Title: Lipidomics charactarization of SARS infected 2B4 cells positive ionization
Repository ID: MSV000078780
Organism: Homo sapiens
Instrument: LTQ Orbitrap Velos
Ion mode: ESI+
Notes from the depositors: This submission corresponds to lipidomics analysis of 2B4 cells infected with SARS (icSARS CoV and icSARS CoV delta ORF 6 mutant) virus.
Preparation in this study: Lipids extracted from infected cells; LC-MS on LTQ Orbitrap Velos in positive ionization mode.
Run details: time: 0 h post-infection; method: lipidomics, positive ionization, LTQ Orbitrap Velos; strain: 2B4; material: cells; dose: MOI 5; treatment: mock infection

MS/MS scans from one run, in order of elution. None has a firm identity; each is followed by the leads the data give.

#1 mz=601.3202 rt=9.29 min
201.1119	1.000 "C10H17O4+"
129.0544	0.530 "C6H9O3+"
111.0440	0.492 "C6H7O2+"
183.1013	0.419 "C10H15O3+"
255.1585	0.194 "C14H23O4+"
147.0647	0.117 "C6H11O4+"
95.0853	0.102 "C7H11+"
523.9192	0.087
101.0595	0.082 "C5H9O2+"
109.1011	0.069 "C8H13+"
119.0853	0.066 "C9H11+"
237.0748	0.064 "C12H13O5+"
541.9210	0.060
121.1010	0.060 "C9H13+"
93.0696	0.059 "C7H9+"
133.0646	0.048 "C9H9O+"
123.1170	0.047 "C9H15+"
121.0289	0.043 "C7H5O2+"
311.1473	0.037
401.2155	0.036
135.1170	0.036
523.1142	0.035
329.1561	0.034
184.0721	0.033
251.9836	0.030
131.9001	0.027
580.4083	0.026
396.0906	0.026
203.9530	0.025
362.9367	0.024
128.0340	0.023
317.8627	0.021
Likely (AA-BD)3 cyclic, O=C1CCCCC(=O)OCCCCOC(=O)CCCCC(=O)OCCCCOC(=O)CCCCC(=O)OCCCCO1 or a close isomer (C30H48O12, [M+H]+). (p = 0.74).
Structure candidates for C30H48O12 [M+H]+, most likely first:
  (AA-BD)3 cyclic, O=C1CCCCC(=O)OCCCCOC(=O)CCCCC(=O)OCCCCOC(=O)CCCCC(=O)OCCCCO1: 0.39
  none of these: 0.61

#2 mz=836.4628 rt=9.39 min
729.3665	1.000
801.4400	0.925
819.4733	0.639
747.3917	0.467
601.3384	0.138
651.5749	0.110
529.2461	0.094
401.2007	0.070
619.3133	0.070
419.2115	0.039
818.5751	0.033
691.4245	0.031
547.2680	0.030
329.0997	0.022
Ion formula probably C40H70NO17+. A better scan would help confirm this. Some main peaks are unassigned, so the spectrum may be mixed.

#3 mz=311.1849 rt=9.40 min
237.1123	1.000 "C13H17O4+ loss of C4H10O"
209.1173	0.837 "C12H17O3+"
255.1230	0.140 "C13H19O5+ loss of C4H8"
181.0497	0.046 "C9H9O4+"
293.1750	0.034
153.0547	0.024
Ion C17H27O5+, likely [M+H]+ of C17H26O5; structure open. (p = 0.83)

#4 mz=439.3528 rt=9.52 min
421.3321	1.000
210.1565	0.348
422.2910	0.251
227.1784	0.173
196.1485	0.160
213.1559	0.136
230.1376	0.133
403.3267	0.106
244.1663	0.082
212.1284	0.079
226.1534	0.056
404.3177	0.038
Ion formula C25H47N2O4+; adduct and structure open. A better scan would help confirm this. Some main peaks are unassigned, so the spectrum may be mixed.

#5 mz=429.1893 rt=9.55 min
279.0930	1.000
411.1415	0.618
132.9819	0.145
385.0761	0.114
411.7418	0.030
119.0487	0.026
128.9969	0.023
Ion formula C24H29O7+; adduct and structure open. A better scan would help confirm this. Some main peaks are unassigned, so the spectrum may be mixed.

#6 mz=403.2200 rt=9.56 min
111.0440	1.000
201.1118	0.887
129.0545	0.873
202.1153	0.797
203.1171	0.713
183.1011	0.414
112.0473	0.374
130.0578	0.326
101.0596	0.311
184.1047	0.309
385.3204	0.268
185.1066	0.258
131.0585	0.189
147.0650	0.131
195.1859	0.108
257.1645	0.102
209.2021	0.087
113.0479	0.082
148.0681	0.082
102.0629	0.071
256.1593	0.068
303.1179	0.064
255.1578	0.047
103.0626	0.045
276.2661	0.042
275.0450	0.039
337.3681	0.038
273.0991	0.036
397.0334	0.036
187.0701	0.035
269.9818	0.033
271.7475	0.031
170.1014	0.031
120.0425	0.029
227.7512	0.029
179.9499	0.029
Reads as magnesium adduct ion (MgC16H35N4O4S+). (p = 0.52)

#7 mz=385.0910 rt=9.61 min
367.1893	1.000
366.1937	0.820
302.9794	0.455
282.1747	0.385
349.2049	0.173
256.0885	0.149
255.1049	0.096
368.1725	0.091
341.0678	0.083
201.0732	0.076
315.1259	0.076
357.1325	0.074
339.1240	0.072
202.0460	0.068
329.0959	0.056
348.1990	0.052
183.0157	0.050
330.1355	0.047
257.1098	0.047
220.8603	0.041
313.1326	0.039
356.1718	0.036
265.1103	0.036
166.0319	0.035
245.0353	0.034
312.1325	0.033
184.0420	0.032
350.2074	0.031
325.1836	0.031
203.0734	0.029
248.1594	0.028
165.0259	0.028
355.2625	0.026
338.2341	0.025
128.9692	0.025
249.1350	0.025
Ion formula probably C20H17O8+. A better scan would help confirm this. Some main peaks are unassigned, so the spectrum may be mixed.

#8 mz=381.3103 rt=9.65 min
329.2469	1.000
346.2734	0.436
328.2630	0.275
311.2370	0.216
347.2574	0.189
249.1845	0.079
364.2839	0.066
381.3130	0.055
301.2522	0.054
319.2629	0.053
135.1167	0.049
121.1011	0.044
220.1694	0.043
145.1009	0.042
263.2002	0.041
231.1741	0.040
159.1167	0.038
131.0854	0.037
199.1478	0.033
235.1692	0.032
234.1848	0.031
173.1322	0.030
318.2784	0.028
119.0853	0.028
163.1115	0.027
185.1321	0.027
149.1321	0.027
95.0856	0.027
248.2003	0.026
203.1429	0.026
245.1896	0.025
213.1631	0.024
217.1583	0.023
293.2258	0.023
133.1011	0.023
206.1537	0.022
Mass differences fit H2O + NH3 to 346.2734. Tentative formulas, best first: C22H41N2O3+ (66% of fragment height). The first would be C22H40N2O3 as [M+H]+. Under C22H41N2O3+: peaks explained: 364.2839 C22H38NO3+, 346.2734 C22H36NO2+, 328.2630 C22H34NO+, 319.2629 C21H35O2+, 301.2522 C21H33O+, 263.2002 C17H27O2+, 249.1845 C16H25O2+, 220.1694 C14H22NO+, 145.1009 C11H13+, 135.1167 C10H15+, 121.1011 C9H13+.

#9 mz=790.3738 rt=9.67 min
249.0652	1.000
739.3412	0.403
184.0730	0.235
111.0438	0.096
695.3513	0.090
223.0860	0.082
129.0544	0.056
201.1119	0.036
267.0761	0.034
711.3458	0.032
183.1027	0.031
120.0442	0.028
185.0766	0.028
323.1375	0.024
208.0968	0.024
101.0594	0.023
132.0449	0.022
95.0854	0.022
Fragments with one fitting formula: 129.0544 C6H9O3+, 111.0438 C6H7O2+.

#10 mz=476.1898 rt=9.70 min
119.0853	1.000 "C9H11+"
134.0724	0.346 "C9H10O+•"
133.0645	0.228 "C9H9O+"
135.0802	0.161 "C9H11O+"
238.0495	0.157 "C14H8NO3+"
118.0776	0.121 "C9H10+•"
106.0776	0.078
180.0652	0.077 "C9H10NO3+"
441.3463	0.077
105.0698	0.076 "C8H9+"
253.0605	0.068
117.0697	0.052 "C9H9+"
250.1798	0.051 "C15H24NO2+"
91.0540	0.048 "C7H7+"
415.1727	0.038
149.0593	0.037
120.0933	0.023
107.0854	0.021
Ion formula probably C24H30NO9+. This ion alone may not settle the call. (p = 0.51)

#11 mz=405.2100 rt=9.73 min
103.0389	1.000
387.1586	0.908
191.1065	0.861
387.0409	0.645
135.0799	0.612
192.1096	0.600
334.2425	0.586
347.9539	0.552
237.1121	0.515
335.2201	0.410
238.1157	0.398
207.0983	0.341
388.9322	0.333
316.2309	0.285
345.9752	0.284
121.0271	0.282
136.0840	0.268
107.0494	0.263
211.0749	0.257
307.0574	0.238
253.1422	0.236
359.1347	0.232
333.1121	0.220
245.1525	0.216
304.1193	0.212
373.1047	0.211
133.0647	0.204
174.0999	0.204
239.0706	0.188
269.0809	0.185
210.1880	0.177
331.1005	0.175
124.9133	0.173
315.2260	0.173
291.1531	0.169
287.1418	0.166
Fragments with one fitting formula: 107.0494 C7H7O+, 103.0389 C4H7O3+.

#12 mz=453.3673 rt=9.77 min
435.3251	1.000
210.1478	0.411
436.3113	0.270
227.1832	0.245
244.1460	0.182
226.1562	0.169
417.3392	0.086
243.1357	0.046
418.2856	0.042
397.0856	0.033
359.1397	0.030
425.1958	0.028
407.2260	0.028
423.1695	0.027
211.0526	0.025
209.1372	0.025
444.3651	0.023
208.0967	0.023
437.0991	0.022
Ion formula probably C26H49N2O4+. A better scan would help confirm this. Some main peaks are unassigned, so the spectrum may be mixed.

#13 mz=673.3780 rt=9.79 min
201.1118	1.000 "C10H17O4+"
183.1013	0.936 "C10H15O3+"
255.1587	0.581 "C14H23O4+"
129.0544	0.450 "C6H9O3+"
111.0439	0.376 "C6H7O2+"
273.1690	0.202 "C14H25O5+"
147.0650	0.133 "C6H11O4+"
101.0596	0.087 "C5H9O2+"
401.2153	0.072 "C20H33O8+"
Ion C34H57O13+, likely [M+H]+ of C34H56O13; structure open. (p = 0.81)

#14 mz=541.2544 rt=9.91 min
132.0442	1.000 "C8H6NO+"
150.0546	0.824 "C8H8NO2+"
111.0440	0.762 "C6H7O2+"
323.1383	0.653 "C19H19N2O3+"
129.0544	0.526 "C6H9O3+"
101.0596	0.320 "C5H9O2+"
106.0650	0.155 "C7H8N+"
201.1119	0.138 "C10H17O4+"
341.1489	0.119 "C19H21N2O4+"
269.0916	0.118 "C15H13N2O3+"
183.1012	0.102 "C10H15O3+"
147.0651	0.081 "C6H11O4+"
204.1015	0.058 "C12H14NO2+"
160.1119	0.054 "C11H14N+"
395.1951	0.051 "C23H27N2O4+"
225.1020	0.036
251.0816	0.035
281.0914	0.032
297.1588	0.022
255.1128	0.021
Ion formula probably C29H37N2O8+. This ion alone may not settle the call. (p = 0.71)

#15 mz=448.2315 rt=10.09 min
113.0595	1.000 "C6H9O2+"
135.0801	0.299 "C9H11O+"
133.0646	0.250 "C9H9O+"
119.0852	0.191 "C9H11+"
120.0887	0.101
443.0634	0.050
190.8278	0.047
253.0058	0.043
163.8647	0.041
149.9091	0.039
Ion formula probably C24H34NO7+. (p = 0.68)

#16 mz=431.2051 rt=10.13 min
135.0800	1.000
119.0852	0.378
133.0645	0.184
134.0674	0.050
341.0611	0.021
Tentative formulas, best first: C24H31O7+ (67% of fragment height). The first would be C24H30O7 as [M+H]+. Under C24H31O7+: assigned ions: 135.0800 C9H11O+, 133.0645 C9H9O+, 119.0852 C9H11+. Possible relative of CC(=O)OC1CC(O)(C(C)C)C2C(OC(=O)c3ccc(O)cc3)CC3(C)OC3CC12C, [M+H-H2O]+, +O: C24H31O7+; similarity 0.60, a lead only.
